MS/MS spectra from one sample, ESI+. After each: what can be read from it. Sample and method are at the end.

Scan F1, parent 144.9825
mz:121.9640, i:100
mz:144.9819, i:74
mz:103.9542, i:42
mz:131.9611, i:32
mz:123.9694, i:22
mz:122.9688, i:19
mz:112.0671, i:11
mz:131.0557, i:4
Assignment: Reads as iron adduct ion (FeC3H7NO2+). Elutes at 578 s.

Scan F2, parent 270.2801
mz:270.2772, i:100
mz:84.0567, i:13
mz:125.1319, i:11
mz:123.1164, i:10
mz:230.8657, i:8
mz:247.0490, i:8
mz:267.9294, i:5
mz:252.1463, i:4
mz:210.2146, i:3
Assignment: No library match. Formula candidates: C17H36NO+ (47% of fragment height). The first would be C17H35NO as [M+H]+. Under C17H36NO+: fragments: 125.1319 C9H17+, 123.1164 C9H15+. Elutes at 508 s.

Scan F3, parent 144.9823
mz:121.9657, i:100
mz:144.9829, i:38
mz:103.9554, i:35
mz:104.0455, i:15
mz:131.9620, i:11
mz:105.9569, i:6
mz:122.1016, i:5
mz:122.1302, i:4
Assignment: Reads as inorganic or metal-containing ion. Elutes at 579 s.

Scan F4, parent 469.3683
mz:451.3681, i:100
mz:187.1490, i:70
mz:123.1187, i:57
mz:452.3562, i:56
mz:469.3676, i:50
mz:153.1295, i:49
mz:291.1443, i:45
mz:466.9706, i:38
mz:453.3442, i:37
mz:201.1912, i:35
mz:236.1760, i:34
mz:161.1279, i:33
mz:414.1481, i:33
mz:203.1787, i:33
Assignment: Tentative composition C31H49O3+. Some main peaks are unassigned, so the spectrum may be mixed. Elutes at 499 s.

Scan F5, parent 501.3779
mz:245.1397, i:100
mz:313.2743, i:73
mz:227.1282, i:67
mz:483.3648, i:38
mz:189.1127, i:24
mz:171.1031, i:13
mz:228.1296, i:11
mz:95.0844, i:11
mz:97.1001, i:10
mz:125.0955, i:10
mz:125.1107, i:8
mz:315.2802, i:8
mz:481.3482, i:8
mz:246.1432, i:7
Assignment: Composition C28H53O7+; not identified further. This ion alone may not settle the call. Elutes at 483 s.

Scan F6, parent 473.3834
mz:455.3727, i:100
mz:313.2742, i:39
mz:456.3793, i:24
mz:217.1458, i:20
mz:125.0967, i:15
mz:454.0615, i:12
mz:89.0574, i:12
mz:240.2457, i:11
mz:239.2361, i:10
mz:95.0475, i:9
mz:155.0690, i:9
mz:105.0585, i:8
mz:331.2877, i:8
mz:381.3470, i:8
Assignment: Tentative composition C27H53O6+. Elutes at 488 s.
Annotated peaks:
125.0967 = C8H13O+
239.2361 = C16H31O+
313.2742 = C19H37O3+
455.3727 = C27H51O5+

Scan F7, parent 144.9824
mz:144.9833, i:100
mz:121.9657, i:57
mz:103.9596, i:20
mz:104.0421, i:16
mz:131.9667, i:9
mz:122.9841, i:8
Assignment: Reads as inorganic or metal-containing ion. Elutes at 569 s.

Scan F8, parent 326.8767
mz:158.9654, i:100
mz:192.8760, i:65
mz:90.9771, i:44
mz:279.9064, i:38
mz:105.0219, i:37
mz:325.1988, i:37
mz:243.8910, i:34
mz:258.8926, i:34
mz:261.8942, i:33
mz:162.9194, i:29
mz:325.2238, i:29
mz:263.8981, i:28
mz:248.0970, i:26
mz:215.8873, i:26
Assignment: Reads as inorganic or metal-containing ion. Elutes at 581 s.

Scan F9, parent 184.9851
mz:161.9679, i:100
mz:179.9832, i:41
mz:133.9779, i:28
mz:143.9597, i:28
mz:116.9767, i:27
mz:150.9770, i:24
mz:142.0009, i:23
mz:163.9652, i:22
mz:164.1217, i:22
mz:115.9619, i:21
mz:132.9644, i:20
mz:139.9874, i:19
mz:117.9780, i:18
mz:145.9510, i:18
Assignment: Reads as inorganic or metal-containing ion. Elutes at 571 s.

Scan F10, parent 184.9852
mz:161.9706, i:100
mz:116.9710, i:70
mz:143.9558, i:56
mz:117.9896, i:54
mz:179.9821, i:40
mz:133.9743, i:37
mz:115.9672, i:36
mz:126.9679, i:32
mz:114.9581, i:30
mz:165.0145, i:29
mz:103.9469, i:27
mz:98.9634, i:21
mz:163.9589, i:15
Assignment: Reads as inorganic or metal-containing ion. Elutes at 558 s.

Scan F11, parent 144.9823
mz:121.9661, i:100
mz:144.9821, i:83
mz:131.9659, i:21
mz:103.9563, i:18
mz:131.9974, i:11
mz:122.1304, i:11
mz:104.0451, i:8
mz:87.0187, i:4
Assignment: Reads as inorganic or metal-containing ion. Elutes at 567 s.

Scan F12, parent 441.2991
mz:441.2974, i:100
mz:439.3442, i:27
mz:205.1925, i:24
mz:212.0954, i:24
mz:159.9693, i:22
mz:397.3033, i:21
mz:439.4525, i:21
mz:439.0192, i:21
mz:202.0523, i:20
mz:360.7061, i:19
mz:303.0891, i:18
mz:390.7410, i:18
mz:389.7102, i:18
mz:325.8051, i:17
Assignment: Tentative composition C26H42NaO4+. This ion alone may not settle the call. Some main peaks are unassigned, so the spectrum may be mixed. Elutes at 543 s.

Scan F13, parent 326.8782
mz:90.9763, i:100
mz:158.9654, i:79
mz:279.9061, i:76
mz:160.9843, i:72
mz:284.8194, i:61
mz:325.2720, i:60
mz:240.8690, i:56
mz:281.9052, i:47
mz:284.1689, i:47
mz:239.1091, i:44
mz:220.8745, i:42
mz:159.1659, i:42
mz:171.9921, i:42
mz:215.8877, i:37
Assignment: Reads as inorganic or metal-containing ion. Elutes at 584 s.

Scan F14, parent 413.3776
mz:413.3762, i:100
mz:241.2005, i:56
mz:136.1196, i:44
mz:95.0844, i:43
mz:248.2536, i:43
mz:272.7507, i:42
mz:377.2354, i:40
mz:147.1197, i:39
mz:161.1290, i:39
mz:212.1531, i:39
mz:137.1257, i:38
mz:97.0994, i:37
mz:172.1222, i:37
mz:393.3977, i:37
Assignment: Tentative composition C29H49O+. Some main peaks are unassigned, so the spectrum may be mixed. Elutes at 494 s.

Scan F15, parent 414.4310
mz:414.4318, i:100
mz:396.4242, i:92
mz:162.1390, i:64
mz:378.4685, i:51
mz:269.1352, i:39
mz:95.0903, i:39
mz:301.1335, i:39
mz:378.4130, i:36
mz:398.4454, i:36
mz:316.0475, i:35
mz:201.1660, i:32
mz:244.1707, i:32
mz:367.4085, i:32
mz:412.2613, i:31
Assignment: Tentative composition C26H56NO2+. Elutes at 534 s.

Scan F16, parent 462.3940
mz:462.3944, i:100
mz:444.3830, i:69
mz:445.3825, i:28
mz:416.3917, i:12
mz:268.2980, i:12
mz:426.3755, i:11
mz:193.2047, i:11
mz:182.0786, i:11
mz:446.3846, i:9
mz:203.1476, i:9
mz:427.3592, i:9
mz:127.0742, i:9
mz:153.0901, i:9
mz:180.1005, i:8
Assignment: Tentative composition C29H52NO3+. Elutes at 524 s.

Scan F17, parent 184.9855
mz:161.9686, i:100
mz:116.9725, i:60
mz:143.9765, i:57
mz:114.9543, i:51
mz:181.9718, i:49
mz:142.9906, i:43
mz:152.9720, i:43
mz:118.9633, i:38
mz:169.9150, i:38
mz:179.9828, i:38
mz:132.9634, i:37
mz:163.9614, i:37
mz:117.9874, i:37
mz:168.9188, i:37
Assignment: Reads as inorganic or metal-containing ion. Elutes at 581 s.

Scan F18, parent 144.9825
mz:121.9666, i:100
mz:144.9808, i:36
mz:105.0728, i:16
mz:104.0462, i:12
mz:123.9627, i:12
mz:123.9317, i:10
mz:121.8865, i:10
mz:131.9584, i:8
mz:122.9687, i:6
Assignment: Reads as inorganic or metal-containing ion. Elutes at 562 s.

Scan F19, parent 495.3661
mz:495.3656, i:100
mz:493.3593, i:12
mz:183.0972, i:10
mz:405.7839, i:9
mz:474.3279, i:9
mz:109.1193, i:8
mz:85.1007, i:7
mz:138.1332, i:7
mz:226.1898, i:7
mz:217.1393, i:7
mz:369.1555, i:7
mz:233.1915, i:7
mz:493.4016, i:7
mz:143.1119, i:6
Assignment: Composition C27H52NaO6+; not identified further. This ion alone may not settle the call. Elutes at 487 s.

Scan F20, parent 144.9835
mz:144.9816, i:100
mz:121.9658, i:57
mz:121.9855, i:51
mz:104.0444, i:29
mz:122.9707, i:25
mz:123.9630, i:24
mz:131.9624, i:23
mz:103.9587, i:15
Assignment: Tentative composition C5H2N2NaS+. The call may need more than this one scan. Some main peaks are unassigned, so the spectrum may be mixed. Elutes at 576 s.

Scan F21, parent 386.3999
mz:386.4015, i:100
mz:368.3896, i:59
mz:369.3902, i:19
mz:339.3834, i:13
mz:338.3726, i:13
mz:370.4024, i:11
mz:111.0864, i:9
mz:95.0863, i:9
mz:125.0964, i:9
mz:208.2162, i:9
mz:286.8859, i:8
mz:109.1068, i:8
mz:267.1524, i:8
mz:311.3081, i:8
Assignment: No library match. No formula scored well. Mass differences fit H2O to 368.3896. Fragments with one fitting formula: 125.0964 C8H13O+. Elutes at 464 s.

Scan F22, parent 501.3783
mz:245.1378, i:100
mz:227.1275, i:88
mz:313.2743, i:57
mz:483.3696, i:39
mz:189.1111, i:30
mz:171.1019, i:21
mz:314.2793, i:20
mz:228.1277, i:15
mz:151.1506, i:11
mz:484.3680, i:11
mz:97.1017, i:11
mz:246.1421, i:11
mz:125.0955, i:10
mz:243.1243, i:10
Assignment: Tentative composition C28H53O7+. Elutes at 484 s.
Annotated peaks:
97.1017 = C7H13+
125.0955 = C8H13O+
171.1019 = C9H15O3+
189.1111 = C9H17O4+
227.1275 = C12H19O4+
245.1378 = C12H21O5+
313.2743 = C19H37O3+
483.3696 = C28H51O6+

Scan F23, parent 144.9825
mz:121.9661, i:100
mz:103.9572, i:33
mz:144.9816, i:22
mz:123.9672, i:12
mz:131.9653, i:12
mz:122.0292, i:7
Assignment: Reads as inorganic or metal-containing ion. Elutes at 553 s.

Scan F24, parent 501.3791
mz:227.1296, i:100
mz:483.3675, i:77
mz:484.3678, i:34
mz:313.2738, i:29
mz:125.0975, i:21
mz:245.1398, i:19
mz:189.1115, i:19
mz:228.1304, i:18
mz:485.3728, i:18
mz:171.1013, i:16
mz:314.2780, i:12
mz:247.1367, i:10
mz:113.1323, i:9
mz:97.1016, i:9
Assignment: Composition C28H53O7+; not identified further. This ion alone may not settle the call. Elutes at 485 s.

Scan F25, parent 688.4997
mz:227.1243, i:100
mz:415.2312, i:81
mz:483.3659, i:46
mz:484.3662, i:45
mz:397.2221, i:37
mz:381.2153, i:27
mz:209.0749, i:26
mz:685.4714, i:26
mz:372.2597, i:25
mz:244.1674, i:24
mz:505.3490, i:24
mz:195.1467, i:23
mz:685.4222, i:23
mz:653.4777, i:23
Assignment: Composition C37H70NO10+; not identified further. A better scan would help confirm this. Elutes at 511 s.

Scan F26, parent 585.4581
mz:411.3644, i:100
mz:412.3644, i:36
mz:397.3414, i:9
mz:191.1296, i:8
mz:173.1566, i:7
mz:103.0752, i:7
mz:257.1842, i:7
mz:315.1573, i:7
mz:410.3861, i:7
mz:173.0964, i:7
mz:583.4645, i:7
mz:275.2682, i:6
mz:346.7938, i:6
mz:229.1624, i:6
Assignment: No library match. No formula scored well. Fragments with one fitting formula: 103.0752 C5H11O2+. Elutes at 564 s.

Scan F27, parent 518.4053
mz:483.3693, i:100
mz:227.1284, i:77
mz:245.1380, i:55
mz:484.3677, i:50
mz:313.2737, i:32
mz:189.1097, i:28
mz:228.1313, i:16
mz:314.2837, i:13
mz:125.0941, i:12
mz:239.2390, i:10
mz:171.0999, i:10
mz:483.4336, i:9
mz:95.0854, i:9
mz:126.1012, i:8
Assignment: Tentative composition C28H56NO7+. Elutes at 485 s.
Annotated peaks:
95.0854 = C7H11+
227.1284 = C12H19O4+
245.1380 = C12H21O5+
313.2737 = C19H37O3+
483.3693 = C28H51O6+

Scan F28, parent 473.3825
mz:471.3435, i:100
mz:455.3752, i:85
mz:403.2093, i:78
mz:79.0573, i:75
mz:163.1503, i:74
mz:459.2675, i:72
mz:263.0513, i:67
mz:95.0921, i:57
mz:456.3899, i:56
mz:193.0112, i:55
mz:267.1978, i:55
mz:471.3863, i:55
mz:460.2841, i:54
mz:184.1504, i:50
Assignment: Composition C27H53O6+; not identified further. A better scan would help confirm this. Some main peaks are unassigned, so the spectrum may be mixed. Elutes at 490 s.

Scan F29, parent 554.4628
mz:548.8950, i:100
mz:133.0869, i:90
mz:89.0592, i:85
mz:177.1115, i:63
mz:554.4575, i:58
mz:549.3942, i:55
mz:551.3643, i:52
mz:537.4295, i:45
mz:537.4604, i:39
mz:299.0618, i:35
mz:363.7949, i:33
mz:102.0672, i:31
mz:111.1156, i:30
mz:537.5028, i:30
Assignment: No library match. No formula scored well. Fragments with one fitting formula: 89.0592 C4H9O2+. Commonly read as 89.0592 (polyethylene glycol unit), though other structures fit. Elutes at 477 s.

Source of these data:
Sample origin: Homo sapiens
Mass spectrometer: maXis
Study design: Skin swabs from a single volunteer were collected at psoriasis lesions and at nearby healthy skin to compare skin metabolites. The design is a pilot observational comparison of lesional versus healthy skin, with blanks and empty swabs.
Extract: ethanol-water (1:1)
Method: C18 reverse phase, ESI positive, maXis
Clinical group: healthy
Material: skin swab
Study: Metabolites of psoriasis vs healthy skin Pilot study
